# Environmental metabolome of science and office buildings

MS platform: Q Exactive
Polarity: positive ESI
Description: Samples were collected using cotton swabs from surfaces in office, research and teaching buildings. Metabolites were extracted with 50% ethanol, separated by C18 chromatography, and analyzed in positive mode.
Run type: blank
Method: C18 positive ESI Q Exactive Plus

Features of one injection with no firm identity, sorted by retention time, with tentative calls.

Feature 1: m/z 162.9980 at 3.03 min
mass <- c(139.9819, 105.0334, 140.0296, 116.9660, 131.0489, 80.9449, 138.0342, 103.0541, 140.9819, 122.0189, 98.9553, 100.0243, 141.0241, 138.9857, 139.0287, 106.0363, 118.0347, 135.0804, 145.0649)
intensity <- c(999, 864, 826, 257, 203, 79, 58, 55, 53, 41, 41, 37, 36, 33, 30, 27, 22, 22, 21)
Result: Reads as inorganic or metal-containing ion. A better scan would help confirm this.

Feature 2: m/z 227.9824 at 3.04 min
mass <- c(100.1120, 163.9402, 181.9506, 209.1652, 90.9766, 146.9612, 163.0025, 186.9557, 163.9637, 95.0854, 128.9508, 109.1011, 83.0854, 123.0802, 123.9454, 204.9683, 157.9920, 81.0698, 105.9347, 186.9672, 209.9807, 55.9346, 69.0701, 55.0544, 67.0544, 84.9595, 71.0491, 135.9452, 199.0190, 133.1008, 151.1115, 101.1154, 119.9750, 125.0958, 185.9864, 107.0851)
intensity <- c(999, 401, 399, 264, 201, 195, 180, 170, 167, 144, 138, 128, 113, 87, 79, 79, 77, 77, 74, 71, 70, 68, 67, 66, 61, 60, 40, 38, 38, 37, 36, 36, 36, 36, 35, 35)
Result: Reads as iron adduct ion (FeC6H8N2O4+).

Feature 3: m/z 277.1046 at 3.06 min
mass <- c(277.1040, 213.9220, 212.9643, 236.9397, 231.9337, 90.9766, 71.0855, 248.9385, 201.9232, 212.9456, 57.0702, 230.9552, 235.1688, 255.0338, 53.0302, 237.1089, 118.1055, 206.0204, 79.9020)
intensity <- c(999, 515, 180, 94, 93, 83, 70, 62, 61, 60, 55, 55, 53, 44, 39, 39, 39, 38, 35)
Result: Ion formula C13H18NaO5+; adduct and structure open. Another ion of the same compound would help confirm this.

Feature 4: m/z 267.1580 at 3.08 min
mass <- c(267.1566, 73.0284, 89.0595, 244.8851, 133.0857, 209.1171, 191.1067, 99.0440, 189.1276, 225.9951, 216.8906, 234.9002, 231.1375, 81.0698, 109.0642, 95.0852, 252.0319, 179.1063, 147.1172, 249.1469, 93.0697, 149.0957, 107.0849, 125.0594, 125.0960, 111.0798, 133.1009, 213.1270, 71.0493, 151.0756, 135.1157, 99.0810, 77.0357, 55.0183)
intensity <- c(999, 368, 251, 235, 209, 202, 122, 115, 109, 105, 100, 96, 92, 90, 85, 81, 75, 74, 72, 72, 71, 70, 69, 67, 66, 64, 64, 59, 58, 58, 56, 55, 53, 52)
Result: Neutral losses: H2O to 249.1469, 2 H2O to 231.1375, 3 H2O to 213.1270, C5H8O4 to 135.1157. Small ions: 151.0756 C9H11O2+, 149.0957 C10H13O+, 147.1172 C11H15+, 133.1009 C10H13+, 133.0857 C6H13O3+, 125.0960 C8H13O+, 125.0594 C7H9O2+, 107.0849 C8H11+, 99.0810 C6H11O+, 99.0440 C5H7O2+, 95.0852 C7H11+, 93.0697 C7H9+, 89.0595 C4H9O2+, 81.0698 C6H9+, 73.0284 C3H5O2+, 71.0493 C4H7O+, 55.0183 C3H3O+. Commonly read as 133.0857 (polyethylene glycol unit), 89.0595 (polyethylene glycol unit), though other structures fit.

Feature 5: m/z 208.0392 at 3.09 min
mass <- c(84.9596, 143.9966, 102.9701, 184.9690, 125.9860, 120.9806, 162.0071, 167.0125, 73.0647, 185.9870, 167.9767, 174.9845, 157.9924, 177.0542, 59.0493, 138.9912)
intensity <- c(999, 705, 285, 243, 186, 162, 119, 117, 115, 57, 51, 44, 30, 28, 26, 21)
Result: Reads as calcium adduct ion (CaC7H10N3O2+).

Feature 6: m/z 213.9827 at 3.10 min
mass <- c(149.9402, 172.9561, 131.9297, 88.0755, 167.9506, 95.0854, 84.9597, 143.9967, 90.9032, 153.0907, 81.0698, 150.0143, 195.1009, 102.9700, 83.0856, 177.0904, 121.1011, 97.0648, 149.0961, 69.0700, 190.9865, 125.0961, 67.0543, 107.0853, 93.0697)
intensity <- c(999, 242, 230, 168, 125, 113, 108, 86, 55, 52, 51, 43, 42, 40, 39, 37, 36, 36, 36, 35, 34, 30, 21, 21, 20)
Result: Unknown.

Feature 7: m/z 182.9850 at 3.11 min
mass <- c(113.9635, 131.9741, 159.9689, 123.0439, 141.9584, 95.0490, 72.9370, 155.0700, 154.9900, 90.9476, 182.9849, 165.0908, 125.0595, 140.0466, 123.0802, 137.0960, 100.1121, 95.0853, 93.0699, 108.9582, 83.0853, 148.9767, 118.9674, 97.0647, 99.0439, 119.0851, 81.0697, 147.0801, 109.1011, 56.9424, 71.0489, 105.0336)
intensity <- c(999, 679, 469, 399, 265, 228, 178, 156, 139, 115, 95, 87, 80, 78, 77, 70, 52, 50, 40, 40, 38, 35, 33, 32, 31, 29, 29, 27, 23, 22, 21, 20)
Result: Reads as iron adduct ion (FeC5H7N2O2+).

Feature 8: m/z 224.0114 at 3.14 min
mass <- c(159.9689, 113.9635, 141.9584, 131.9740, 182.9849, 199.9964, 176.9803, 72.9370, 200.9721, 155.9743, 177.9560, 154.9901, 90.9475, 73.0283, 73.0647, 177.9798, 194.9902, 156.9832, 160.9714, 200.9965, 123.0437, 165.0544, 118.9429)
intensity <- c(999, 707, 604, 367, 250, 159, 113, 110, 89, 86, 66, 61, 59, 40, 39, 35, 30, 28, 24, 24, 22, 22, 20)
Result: Reads as inorganic or metal-containing ion.

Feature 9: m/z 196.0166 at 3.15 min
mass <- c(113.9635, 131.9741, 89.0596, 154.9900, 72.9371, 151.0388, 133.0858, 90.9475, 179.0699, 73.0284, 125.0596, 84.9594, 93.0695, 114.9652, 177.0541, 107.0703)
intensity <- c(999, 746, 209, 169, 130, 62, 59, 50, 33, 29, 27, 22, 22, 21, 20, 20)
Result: Reads as iron adduct ion (FeC6H10N3O+).

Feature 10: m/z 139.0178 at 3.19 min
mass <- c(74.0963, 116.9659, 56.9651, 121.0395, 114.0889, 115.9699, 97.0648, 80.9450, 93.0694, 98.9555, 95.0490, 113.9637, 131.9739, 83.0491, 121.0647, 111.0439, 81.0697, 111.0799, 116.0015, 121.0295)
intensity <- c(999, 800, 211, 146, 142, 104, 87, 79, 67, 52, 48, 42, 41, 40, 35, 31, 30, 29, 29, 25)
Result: No annotation.

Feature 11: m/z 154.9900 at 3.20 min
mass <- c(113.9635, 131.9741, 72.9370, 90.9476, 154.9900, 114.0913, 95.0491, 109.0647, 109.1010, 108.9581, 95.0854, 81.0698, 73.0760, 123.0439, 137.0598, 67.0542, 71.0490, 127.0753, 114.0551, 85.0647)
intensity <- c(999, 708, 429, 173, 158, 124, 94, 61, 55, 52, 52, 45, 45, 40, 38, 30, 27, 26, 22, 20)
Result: Reads as inorganic or metal-containing ion.

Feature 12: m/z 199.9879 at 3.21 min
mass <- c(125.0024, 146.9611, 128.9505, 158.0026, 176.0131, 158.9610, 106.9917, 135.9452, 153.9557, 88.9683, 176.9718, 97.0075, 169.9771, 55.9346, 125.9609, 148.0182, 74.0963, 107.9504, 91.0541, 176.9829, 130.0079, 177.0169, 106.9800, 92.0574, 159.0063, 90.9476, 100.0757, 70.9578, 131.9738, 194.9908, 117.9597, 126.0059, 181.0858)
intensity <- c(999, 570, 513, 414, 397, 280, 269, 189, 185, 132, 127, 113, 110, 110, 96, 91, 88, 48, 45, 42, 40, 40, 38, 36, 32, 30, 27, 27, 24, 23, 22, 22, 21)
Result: Reads as iron adduct ion (FeC5H8N2O3+).

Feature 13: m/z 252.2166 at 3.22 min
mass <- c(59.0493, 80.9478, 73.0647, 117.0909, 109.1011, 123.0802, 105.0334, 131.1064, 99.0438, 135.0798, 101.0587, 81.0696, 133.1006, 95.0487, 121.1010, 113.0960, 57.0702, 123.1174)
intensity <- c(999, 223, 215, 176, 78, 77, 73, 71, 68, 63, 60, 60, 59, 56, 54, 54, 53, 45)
ann <- c("C3H7O+ (C9H23NO3 lost)", NA, "C4H9O+ (C8H21NO3 lost)", "C6H13O2+ (C6H17NO2 lost)", "C8H13+ (C4H17NO4 lost)", "C8H11O+ (C4H19NO3 lost)", NA, "C7H15O2+ (C5H15NO2 lost)", "C5H7O2+ (C7H23NO2 lost)", NA, "C5H9O2+ (C7H21NO2 lost)", "C6H9+ (C6H21NO4 lost)", "C10H13+ (C2H17NO4 lost)", "C6H7O+ (C6H23NO3 lost)", "C9H13+ (C3H17NO4 lost)", "C7H13O+ (C5H17NO3 lost)", "C4H9+ (C8H21NO4 lost)", "C9H15+ (C3H15NO4 lost)")
Result: Likely formula C12H26O4 ([M+NH4]+, ion C12H30NO4+). A better scan would help confirm this.

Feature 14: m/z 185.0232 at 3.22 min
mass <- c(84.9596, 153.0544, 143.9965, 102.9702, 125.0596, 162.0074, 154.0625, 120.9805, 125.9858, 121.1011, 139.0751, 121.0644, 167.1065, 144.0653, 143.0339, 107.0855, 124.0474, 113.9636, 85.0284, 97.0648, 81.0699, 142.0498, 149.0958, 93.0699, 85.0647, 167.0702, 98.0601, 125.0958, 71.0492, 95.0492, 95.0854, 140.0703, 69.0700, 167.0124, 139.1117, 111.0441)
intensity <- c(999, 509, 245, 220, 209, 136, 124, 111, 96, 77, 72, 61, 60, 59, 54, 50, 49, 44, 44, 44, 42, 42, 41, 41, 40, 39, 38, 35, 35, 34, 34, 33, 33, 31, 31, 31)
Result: Not annotated.

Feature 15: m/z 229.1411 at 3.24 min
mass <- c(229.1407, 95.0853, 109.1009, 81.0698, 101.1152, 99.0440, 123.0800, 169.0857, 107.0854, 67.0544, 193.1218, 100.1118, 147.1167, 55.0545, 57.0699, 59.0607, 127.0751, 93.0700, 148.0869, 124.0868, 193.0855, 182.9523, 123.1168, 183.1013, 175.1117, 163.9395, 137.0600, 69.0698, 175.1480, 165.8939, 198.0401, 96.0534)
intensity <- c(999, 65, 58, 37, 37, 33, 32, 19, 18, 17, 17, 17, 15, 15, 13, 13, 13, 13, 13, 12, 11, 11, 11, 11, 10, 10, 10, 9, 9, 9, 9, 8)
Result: Small ions: 148.0869 C8H10N3+, 124.0868 C6H10N3+, 123.0800 C8H11O+, 100.1118 C6H14N+, 59.0607 C2H7N2+, 57.0699 C4H9+.

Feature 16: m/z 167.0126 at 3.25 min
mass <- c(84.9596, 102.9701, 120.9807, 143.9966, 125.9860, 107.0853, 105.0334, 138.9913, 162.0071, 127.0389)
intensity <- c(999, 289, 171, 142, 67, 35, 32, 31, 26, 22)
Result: Reads as inorganic or metal-containing ion.
